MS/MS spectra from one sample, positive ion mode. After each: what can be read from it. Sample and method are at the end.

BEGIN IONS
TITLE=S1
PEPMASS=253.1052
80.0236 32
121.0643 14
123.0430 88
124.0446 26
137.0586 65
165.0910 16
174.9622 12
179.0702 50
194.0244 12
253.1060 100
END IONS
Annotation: Mass differences fit C5H8O4 to 121.0643. tR 323 s.

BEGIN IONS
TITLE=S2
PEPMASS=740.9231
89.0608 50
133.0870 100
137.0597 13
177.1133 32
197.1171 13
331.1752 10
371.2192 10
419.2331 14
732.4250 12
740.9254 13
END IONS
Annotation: Not annotated. tR 315 s.

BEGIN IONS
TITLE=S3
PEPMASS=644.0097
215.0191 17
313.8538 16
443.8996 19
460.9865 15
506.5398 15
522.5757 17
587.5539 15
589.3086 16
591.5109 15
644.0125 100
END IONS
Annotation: Reads as inorganic or metal-containing ion. tR 324 s.

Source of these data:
Species: Mus musculus
Instrument: maXis 4G
Study design: Plasma from portal vein and peripheral blood of germ-free and specific-pathogen-free mice was profiled to see how the gut microbiota shapes circulating metabolites such as bile acids. Each sample was run undiluted and at 10x dilution.
Sample metadata: dose: 10x dilution; extract: methanol; material: peripheral blood plasma; setting: specific-pathogen-free
Dataset: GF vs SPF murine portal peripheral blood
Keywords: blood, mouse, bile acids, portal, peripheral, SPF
